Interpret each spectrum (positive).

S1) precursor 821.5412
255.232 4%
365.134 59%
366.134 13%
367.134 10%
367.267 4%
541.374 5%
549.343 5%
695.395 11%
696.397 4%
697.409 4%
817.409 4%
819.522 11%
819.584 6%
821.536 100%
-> Tentative composition C44H78NaO12+. Another ion of the same compound would help confirm this. Elutes at 542 s.

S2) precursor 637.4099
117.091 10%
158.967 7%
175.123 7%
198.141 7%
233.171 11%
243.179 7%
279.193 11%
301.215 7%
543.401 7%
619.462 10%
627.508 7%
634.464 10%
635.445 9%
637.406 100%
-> Tentative composition C34H62KO8+. Another ion of the same compound would help confirm this. Elutes at 541 s.

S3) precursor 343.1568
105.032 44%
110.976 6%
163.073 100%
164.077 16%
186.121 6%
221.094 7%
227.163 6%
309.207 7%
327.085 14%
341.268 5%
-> Tentatively Di(propylene glycol) dibenzoate, CC(COCC(C)OC(=O)c1ccccc1)OC(=O)c1ccccc1 (C20H22O5, [M+H]+). This scan alone may not settle the call. Elutes at 544 s.
Structure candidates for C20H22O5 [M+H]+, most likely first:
Di(propylene glycol) dibenzoate, CC(COCC(C)OC(=O)c1ccccc1)OC(=O)c1ccccc1, p=59%
2-(2-benzoyloxypropoxy)propyl benzoate, CC(COC(=O)c1ccccc1)OCC(C)OC(=O)c1ccccc1, p=7%
3-(3-benzoyloxypropoxy)propyl benzoate, O=C(OCCCOCCCOC(=O)c1ccccc1)c1ccccc1, p=7%
something else, p=27%

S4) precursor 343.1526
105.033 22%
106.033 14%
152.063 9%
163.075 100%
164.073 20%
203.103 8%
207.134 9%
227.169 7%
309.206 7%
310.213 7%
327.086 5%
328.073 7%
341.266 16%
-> Tentatively Di(propylene glycol) dibenzoate, CC(COCC(C)OC(=O)c1ccccc1)OC(=O)c1ccccc1 (C20H22O5, [M+H]+). This scan alone may not settle the call. Elutes at 551 s.
Structure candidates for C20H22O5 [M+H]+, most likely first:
Di(propylene glycol) dibenzoate, CC(COCC(C)OC(=O)c1ccccc1)OC(=O)c1ccccc1, p=62%
2-(2-benzoyloxypropoxy)propyl benzoate, CC(COC(=O)c1ccccc1)OCC(C)OC(=O)c1ccccc1, p=8%
3-(3-benzoyloxypropoxy)propyl benzoate, O=C(OCCCOCCCOC(=O)c1ccccc1)c1ccccc1, p=8%
something else, p=22%

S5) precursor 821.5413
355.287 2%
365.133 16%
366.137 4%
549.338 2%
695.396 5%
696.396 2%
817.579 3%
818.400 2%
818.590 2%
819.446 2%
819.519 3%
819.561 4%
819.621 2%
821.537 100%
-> Tentative composition C44H78NaO12+. Another ion of the same compound would help confirm this. Elutes at 544 s.

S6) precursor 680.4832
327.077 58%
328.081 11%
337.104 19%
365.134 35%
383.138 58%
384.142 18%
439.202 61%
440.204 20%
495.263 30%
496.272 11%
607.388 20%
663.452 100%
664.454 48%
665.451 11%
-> Mass differences fit NH3 to 663.452. Fragments: 663.452 C42H64O4P+, 607.388 C38H56O4P+, 495.263 C30H40O4P+, 439.202 C26H32O4P+, 383.138 C22H24O4P+. [M+NH4]+ of C42H63O4P, probably Tris(2,4-di-tert-butylphenyl)phosphate, CC(C)(C)c1ccc(OP(=O)(Oc2ccc(C(C)(C)C)cc2C(C)(C)C)Oc2ccc(C(C)(C)C)cc2C(C)(C)C)c(C(C)(C)C)c1. Elutes at 541 s.
Structure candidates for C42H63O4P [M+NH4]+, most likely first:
Tris(2,4-di-tert-butylphenyl)phosphate, CC(C)(C)c1ccc(OP(=O)(Oc2ccc(C(C)(C)C)cc2C(C)(C)C)Oc2ccc(C(C)(C)C)cc2C(C)(C)C)c(C(C)(C)C)c1, p=83%
something else, p=17%

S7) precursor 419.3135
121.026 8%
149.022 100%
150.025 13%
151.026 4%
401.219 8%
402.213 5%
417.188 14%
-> Tentative composition C26H43O4+. This scan alone may not settle the call. Elutes at 543 s.

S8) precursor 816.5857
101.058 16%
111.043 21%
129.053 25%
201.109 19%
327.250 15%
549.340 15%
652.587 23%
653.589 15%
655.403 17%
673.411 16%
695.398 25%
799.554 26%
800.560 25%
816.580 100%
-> Mass differences fit NH3 to 799.554. Tentative composition C44H82NO12+. This scan alone may not settle the call. Elutes at 546 s.

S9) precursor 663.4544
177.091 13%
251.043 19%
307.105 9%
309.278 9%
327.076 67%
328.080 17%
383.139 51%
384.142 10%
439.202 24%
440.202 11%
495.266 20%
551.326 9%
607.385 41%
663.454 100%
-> Mass differences fit C4H8 to 607.385. [M+H]+ of C42H63O4P, probably Tris(2,4-di-tert-butylphenyl)phosphate, CC(C)(C)c1ccc(OP(=O)(Oc2ccc(C(C)(C)C)cc2C(C)(C)C)Oc2ccc(C(C)(C)C)cc2C(C)(C)C)c(C(C)(C)C)c1. Class: Organic phosphoric acids and derivatives. Elutes at 541 s.
Structure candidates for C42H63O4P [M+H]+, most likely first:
Tris(2,4-di-tert-butylphenyl)phosphate, CC(C)(C)c1ccc(OP(=O)(Oc2ccc(C(C)(C)C)cc2C(C)(C)C)Oc2ccc(C(C)(C)C)cc2C(C)(C)C)c(C(C)(C)C)c1, p=71%
something else, p=29%

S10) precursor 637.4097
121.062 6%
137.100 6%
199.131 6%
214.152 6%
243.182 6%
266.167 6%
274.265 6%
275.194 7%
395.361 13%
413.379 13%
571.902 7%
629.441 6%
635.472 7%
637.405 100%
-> Tentative composition C34H62KO8+. Another ion of the same compound would help confirm this. Elutes at 540 s.

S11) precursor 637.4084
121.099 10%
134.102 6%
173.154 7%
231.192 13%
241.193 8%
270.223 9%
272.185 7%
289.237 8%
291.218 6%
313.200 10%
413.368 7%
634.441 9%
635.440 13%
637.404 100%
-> C34H62KO8+; most likely C34H62O8 as [M+K]+. No structure assigned. Another ion of the same compound would help confirm this. Elutes at 542 s.

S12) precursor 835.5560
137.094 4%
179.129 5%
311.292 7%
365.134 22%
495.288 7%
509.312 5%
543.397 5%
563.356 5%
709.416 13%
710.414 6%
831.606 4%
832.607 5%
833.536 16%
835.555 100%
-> C45H80NaO12+; most likely C45H80O12 as [M+Na]+. No structure assigned. Another ion of the same compound would help confirm this. Elutes at 554 s.

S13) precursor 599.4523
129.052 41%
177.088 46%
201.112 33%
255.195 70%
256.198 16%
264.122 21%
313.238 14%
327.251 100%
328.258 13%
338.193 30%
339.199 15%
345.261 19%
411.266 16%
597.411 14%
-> Fragment formulas: 327.251 C19H35O4+, 255.195 C15H27O3+. C34H63O8+; most likely C34H62O8 as [M+H]+. No structure assigned. Elutes at 542 s.

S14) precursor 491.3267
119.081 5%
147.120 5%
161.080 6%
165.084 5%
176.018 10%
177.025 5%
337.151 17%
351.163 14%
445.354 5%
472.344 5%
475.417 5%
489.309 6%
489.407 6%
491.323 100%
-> Tentative composition C31H48KO2+. Another ion of the same compound would help confirm this. Elutes at 542 s.

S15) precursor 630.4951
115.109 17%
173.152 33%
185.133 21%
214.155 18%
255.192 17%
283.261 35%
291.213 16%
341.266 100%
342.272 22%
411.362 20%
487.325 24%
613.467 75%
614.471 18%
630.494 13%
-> Mass differences fit NH3 to 613.467. C35H68NO8+; most likely C35H64O8 as [M+NH4]+. No structure assigned. Elutes at 550 s.

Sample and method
Organism or sample type: Homo sapiens
Instrument: maXis
Preparation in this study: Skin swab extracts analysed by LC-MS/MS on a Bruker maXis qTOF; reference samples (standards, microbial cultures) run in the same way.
Run details: material: skin swab
Dataset: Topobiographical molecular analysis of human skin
